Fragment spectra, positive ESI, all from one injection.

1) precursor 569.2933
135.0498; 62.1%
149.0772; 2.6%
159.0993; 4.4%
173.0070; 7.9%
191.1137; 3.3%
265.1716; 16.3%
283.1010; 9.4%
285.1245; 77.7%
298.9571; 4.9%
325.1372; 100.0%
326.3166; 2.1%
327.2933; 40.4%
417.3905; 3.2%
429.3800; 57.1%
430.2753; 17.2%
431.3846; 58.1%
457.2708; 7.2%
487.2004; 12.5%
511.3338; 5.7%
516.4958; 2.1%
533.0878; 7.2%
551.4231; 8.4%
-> Best ion formula, uncertain: C36H41O6+. A better scan would help confirm this. Some main peaks are unassigned, so the spectrum may be mixed. Elutes at 5.3 min.

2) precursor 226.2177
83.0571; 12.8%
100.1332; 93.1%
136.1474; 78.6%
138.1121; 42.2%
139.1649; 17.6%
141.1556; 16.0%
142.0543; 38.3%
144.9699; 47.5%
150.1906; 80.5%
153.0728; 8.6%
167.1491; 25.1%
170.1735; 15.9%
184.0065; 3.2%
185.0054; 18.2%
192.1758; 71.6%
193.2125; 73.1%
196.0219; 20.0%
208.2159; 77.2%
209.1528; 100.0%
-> Best ion formula, uncertain: C14H28NO+. A better scan would help confirm this. Some main peaks are unassigned, so the spectrum may be mixed. Elutes at 5.1 min.

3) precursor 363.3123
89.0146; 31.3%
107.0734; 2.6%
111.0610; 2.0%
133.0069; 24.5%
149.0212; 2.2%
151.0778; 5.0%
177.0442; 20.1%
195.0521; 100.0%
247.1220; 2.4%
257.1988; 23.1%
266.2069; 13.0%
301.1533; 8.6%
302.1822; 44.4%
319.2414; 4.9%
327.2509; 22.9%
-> Composition C20H43O5+; not identified further. A better scan would help confirm this. Some main peaks are unassigned, so the spectrum may be mixed. Elutes at 5.5 min.

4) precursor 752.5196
117.0922; 2.9%
121.0656; 15.8% "C8H9O+"
131.0710; 9.3% "C6H11O3+"
133.0867; 100.0% "C6H13O3+"
135.0813; 3.1%
147.0813; 16.1% "C10H11O+"
149.0970; 5.4% "C10H13O+"
165.0919; 21.4% "C10H13O2+"
167.1076; 2.7%
175.0980; 6.3% "C8H15O4+"
177.1132; 26.7% "C8H17O4+"
191.1078; 6.3% "C12H15O2+"
193.1240; 3.3%
209.1182; 7.7% "C12H17O3+"
211.1341; 3.6%
221.1408; 4.5%
231.1764; 2.7%
233.1914; 52.6% "C16H25O+"
235.1347; 4.1% "C14H19O3+"
247.2078; 2.1%
259.2065; 8.1% "C18H27O+"
275.2397; 2.9%
277.2180; 77.3% "C18H29O2+"
303.2348; 3.0%
321.2455; 6.3%
-> Tentatively CC(C)(C)CC(C)(C)c1ccc(OCCOCCOCCOCCOCCOCCOCCOCCOCCOCCOCCOCCO)cc1 or a related isomer (C38H70O13, [M+NH4]+). Estimated probability 0.51. Elutes at 5.7 min.
Candidates for C38H70O13 [M+NH4]+, with the chance of each: CC(C)(C)CC(C)(C)c1ccc(OCCOCCOCCOCCOCCOCCOCCOCCOCCOCCOCCOCCO)cc1, p=0.42 | CCCCCCCCc1ccc(OCCOCCOCCOCCOCCOCCOCCOCCOCCOCCOCCOCCO)cc1, p=0.17 | other, p=0.41

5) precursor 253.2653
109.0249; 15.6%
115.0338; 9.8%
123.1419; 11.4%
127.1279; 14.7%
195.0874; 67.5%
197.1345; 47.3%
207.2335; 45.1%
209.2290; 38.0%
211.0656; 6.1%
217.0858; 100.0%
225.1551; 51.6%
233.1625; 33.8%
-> Best ion formula, uncertain: C16H33N2+. This ion alone may not settle the call. Some main peaks are unassigned, so the spectrum may be mixed. Elutes at 5.4 min.

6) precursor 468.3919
97.1014; 4.2% "C7H13+"
99.1177; 4.6% "C7H15+"
111.1171; 5.3% "C8H15+"
113.1329; 4.3% "C8H17+"
117.0918; 5.2% "C6H13O2+"
127.1489; 2.9%
133.0866; 100.0%
151.0965; 2.1%
169.1961; 3.2%
177.1131; 31.4%
195.1240; 6.9% "C8H19O5+"
213.2222; 2.2%
239.1497; 4.8% "C10H23O6+"
257.2490; 7.4% "C16H33O2+"
283.1767; 17.4% "C12H27O7+"
301.2746; 2.0%
451.3648; 6.8% "C24H51O7+ loss of NH3"
-> Tentatively Hexaethylene glycol monododecyl ether, CCCCCCCCCCCCOCCOCCOCCOCCOCCOCCO or a related isomer (C24H50O7, [M+NH4]+). Likely class: Organooxygen compounds. Estimated probability 0.52. Elutes at 5.6 min.
Candidates for C24H50O7 [M+NH4]+, with the chance of each: Hexaethylene glycol monododecyl ether, CCCCCCCCCCCCOCCOCCOCCOCCOCCOCCO, p=0.34 | other, p=0.66

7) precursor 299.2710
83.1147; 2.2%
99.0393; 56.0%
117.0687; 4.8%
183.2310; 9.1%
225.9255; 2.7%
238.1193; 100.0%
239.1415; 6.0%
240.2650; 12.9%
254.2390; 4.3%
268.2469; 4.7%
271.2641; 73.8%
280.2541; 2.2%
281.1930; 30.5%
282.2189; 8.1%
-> Best ion formula, uncertain: C17H35N2O2+. A better scan would help confirm this. Some main peaks are unassigned, so the spectrum may be mixed. Elutes at 5.6 min.

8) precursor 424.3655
113.1336; 3.2%
117.0921; 7.0% "C6H13O2+"
121.9911; 3.4%
126.1109; 3.3%
133.0869; 100.0%
139.9299; 2.9%
151.0981; 9.3% "C6H15O4+"
169.1968; 4.2% "C12H25+"
175.0329; 3.2%
177.1139; 23.9%
195.1245; 5.9% "C8H19O5+"
226.1535; 3.1%
239.1504; 40.9% "C10H23O6+"
257.1754; 3.5%
257.2496; 7.6%
339.1618; 6.5%
385.3023; 3.2%
407.3391; 12.6% "C22H47O6+ loss of NH3"
-> [M+NH4]+ of C22H46O6; probably Laureth-5, CCCCCCCCCCCCOCCOCCOCCOCCOCCO or a near isomer. Estimated probability 0.90. Elutes at 5.5 min.
Candidates for C22H46O6 [M+NH4]+, with the chance of each: Laureth-5, CCCCCCCCCCCCOCCOCCOCCOCCOCCO, p=0.39 | other, p=0.61

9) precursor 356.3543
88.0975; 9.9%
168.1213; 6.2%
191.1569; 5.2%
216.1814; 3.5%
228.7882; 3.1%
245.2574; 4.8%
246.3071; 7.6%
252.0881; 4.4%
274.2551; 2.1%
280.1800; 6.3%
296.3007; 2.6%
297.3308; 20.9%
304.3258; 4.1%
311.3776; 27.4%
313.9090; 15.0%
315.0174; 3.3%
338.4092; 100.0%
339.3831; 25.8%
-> Best ion formula, uncertain: C22H46NO2+. Some main peaks are unassigned, so the spectrum may be mixed. Elutes at 5.2 min.

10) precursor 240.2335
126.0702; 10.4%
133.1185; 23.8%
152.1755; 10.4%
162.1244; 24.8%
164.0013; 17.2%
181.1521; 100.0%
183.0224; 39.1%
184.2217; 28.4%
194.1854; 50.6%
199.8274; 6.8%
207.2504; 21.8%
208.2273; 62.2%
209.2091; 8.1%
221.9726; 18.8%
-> Best ion formula, uncertain: C15H30NO+. A better scan would help confirm this. Some main peaks are unassigned, so the spectrum may be mixed. Elutes at 5.6 min.

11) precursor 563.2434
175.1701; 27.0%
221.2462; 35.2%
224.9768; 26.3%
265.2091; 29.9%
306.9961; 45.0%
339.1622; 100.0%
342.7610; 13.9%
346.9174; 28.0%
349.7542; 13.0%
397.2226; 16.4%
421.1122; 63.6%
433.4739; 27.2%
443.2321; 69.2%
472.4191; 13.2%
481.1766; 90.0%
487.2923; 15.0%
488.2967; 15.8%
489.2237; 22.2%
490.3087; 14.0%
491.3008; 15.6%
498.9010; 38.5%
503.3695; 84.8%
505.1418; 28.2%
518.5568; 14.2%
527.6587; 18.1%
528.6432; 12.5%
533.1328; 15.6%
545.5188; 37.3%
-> Best ion formula, uncertain: C34H36NaO6+. This ion alone may not settle the call. Some main peaks are unassigned, so the spectrum may be mixed. Elutes at 5.2 min.

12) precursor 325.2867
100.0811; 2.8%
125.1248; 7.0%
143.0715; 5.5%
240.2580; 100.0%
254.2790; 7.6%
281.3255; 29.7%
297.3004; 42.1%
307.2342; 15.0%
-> Composition C19H37N2O2+; not identified further. A better scan would help confirm this. Estimated probability 0.97. Elutes at 5.6 min.

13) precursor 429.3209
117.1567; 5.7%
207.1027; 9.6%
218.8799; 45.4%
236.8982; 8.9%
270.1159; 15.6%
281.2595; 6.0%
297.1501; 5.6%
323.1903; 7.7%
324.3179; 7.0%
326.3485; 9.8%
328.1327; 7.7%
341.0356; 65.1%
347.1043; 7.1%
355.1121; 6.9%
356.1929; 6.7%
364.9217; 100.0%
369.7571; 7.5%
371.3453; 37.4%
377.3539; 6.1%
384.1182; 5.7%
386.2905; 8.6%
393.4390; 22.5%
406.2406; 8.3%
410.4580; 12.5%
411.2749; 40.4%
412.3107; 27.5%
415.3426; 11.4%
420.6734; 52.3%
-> Best ion formula, uncertain: C22H46NaO6+. This ion alone may not settle the call. Some main peaks are unassigned, so the spectrum may be mixed. Elutes at 5.4 min.

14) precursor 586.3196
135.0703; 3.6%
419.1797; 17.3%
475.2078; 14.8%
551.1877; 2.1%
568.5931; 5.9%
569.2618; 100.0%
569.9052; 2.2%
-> Composition C36H44NO6+; not identified further. A better scan would help confirm this. Some main peaks are unassigned, so the spectrum may be mixed. Elutes at 5.2 min.

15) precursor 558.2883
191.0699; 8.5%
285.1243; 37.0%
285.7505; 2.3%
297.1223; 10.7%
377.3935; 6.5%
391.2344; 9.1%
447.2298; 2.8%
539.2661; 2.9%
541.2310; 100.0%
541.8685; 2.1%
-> Composition C34H40NO6+; not identified further. A better scan would help confirm this. Some main peaks are unassigned, so the spectrum may be mixed. Elutes at 5.3 min.

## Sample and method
Organism or sample type: Homo sapiens
Acquired on: LTQ Orbitrap Velos
Preparation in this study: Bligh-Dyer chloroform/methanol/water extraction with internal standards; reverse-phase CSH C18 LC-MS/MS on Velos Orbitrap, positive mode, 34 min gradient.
Treatment: viral protein NSP4 plasmid
Time: 48 h
Strain: HEK293T
Material: cells
Data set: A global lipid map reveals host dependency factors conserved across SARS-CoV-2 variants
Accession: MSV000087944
